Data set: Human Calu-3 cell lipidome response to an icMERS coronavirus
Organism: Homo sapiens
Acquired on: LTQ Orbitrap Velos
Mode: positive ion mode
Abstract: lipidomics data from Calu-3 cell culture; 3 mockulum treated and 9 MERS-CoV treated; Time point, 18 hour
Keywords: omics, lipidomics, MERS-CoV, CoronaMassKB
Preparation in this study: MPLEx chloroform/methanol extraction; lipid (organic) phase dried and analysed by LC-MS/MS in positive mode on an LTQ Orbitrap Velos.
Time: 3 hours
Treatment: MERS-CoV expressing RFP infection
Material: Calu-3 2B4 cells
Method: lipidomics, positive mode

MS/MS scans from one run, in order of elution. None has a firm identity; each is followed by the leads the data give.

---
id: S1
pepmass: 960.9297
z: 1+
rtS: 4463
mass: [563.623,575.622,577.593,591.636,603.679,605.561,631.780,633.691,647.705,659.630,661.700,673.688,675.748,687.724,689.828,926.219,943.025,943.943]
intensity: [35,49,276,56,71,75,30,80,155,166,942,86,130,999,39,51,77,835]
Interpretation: Best ion formula, uncertain: C62H122NO5+.

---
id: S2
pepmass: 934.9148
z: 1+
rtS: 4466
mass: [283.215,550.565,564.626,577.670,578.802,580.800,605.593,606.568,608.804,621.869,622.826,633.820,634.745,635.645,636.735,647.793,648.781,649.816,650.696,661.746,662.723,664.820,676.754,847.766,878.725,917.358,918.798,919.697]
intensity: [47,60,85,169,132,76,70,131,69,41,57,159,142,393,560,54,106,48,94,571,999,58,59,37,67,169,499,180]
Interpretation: Best ion formula, uncertain: C60H120NO5+. This scan alone may not settle the call.

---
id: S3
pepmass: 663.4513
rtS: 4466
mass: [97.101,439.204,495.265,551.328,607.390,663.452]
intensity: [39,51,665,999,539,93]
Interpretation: Tentatively Tris(2,4-di-tert-butylphenyl)phosphate, CC(C)(C)c1ccc(OP(=O)(Oc2ccc(C(C)(C)C)cc2C(C)(C)C)Oc2ccc(C(C)(C)C)cc2C(C)(C)C)c(C(C)(C)C)c1 (C42H63O4P, [M+H]+). (p = 0.54).
Possible structures for C42H63O4P [M+H]+ (probability): Tris(2,4-di-tert-butylphenyl)phosphate, CC(C)(C)c1ccc(OP(=O)(Oc2ccc(C(C)(C)C)cc2C(C)(C)C)Oc2ccc(C(C)(C)C)cc2C(C)(C)C)c(C(C)(C)C)c1 (54%) | tris(3,5-ditert-butylphenyl) phosphate, CC(C)(C)c1cc(OP(=O)(Oc2cc(C(C)(C)C)cc(C(C)(C)C)c2)Oc2cc(C(C)(C)C)cc(C(C)(C)C)c2)cc(C(C)(C)C)c1 (4%) | something else (42%)
Assigned peaks: 439.204 = C26H32O4P+ | 495.265 = C30H40O4P+ (loss of C12H24) | 551.328 = C34H48O4P+ (loss of C8H16) | 607.390 = C38H56O4P+ (loss of C4H8) | 663.452 = precursor

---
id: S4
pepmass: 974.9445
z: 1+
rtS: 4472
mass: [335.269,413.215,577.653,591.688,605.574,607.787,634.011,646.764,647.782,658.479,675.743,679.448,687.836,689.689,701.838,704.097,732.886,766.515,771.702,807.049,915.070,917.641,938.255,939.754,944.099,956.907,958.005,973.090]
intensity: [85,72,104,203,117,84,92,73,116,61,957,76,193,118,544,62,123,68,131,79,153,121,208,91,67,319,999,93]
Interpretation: Best ion formula, uncertain: C63H124NO5+. This scan alone may not settle the call.

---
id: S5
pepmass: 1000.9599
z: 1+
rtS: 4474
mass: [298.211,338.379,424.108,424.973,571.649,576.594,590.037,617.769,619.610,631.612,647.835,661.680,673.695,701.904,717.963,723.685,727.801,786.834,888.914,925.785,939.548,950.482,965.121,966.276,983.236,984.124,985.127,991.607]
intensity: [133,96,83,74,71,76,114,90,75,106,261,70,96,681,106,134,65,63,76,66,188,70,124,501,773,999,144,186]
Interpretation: Best ion formula, uncertain: C65H126NO5+. This scan alone may not settle the call.

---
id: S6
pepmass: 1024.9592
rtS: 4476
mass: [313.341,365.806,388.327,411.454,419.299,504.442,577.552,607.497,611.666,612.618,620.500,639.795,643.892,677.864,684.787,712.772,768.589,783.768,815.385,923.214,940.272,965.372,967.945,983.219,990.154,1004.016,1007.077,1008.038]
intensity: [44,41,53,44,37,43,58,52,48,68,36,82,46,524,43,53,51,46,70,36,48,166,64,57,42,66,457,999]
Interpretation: Best ion formula, uncertain: C67H126NO5+. This scan alone may not settle the call.

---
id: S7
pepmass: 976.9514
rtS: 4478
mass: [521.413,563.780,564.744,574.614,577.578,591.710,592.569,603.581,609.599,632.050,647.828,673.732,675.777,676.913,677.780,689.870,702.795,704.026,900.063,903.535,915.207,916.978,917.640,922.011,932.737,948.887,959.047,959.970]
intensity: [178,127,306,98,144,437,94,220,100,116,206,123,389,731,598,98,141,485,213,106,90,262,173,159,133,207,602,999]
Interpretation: Best ion formula, uncertain: C63H124NO5+. What was isolated is the M+2 isotope of that ion.

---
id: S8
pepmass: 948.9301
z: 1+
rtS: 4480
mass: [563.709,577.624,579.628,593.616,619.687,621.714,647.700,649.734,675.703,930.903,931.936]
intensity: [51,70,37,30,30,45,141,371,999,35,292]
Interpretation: Best ion formula, uncertain: C61H122NO5+.
Assigned peaks: 675.703 = C46H91O2+

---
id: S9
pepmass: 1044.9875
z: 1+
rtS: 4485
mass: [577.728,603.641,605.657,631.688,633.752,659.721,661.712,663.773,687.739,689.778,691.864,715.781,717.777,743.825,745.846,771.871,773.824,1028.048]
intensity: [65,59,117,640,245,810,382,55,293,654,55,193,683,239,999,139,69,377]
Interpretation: Best ion formula, uncertain: C67H130NO6+.

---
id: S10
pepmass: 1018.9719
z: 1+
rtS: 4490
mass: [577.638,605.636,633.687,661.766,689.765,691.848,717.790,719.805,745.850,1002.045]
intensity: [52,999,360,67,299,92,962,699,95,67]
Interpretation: Best ion formula, uncertain: C65H128NO6+.

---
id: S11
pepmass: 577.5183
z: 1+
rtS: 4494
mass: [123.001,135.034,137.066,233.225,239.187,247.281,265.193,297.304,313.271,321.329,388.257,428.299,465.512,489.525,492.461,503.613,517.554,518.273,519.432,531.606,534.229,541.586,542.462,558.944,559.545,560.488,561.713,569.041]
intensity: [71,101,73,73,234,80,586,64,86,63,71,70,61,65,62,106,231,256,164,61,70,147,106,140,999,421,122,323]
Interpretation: Composition C37H69O4+; not identified further. This scan alone may not settle the call.

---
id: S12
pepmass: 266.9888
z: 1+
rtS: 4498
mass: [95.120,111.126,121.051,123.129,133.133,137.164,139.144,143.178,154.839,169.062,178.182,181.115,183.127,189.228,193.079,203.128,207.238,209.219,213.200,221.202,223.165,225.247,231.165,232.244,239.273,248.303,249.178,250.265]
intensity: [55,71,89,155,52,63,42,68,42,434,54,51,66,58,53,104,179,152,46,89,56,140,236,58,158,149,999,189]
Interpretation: Likely inorganic or metal-containing ion. This scan alone may not settle the call. (p = 0.78)

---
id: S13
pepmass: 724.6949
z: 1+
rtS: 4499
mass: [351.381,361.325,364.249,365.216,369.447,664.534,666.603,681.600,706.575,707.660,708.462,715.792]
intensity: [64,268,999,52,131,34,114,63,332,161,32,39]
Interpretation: Best ion formula, uncertain: C49H90NO2+. This scan alone may not settle the call. Much of the strong signal is not assigned to this ion.

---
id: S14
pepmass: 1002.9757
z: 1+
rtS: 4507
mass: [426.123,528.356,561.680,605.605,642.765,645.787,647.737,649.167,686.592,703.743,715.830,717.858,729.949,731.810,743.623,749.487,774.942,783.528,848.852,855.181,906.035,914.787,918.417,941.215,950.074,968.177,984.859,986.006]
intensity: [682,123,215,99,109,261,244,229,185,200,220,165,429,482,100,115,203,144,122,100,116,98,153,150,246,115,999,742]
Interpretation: Best ion formula, uncertain: C65H128NO5+. This scan alone may not settle the call.

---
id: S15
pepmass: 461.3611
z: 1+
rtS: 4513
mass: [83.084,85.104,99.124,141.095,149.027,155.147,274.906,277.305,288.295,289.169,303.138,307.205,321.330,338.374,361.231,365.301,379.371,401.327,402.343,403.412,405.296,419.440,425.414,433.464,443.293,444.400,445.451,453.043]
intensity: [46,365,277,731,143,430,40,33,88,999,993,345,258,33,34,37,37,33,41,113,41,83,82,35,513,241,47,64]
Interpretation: Best ion formula, uncertain: C29H49O4+. This scan alone may not settle the call. Much of the strong signal is not assigned to this ion.

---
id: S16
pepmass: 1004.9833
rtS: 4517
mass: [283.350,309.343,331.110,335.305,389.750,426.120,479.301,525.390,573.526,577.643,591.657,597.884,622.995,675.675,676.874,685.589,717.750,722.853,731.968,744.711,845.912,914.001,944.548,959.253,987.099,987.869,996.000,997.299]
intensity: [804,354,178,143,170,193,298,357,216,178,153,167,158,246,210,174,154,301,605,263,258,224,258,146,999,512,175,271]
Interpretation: Best ion formula, uncertain: C65H128NO5+. What was isolated is the M+2 isotope of that ion.

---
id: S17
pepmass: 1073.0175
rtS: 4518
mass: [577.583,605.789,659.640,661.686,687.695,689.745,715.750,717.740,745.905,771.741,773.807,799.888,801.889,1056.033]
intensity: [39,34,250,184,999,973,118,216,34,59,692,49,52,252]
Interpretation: Best ion formula, uncertain: C69H134NO6+.

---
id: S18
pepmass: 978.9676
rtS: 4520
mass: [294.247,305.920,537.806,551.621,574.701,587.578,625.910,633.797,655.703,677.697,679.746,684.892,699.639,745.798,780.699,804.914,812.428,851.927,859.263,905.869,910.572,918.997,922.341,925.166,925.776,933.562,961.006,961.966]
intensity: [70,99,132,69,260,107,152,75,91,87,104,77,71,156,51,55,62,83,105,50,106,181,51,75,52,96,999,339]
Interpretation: Best ion formula, uncertain: C63H126NO5+. What was isolated is the M+2 isotope of that ion.

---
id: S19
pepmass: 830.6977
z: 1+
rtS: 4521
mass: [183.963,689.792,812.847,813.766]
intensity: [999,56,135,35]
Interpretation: Best ion formula, uncertain: C48H97NO7P+. (p = 0.65).
Assigned peaks: 183.963 = C2H3NO7P+
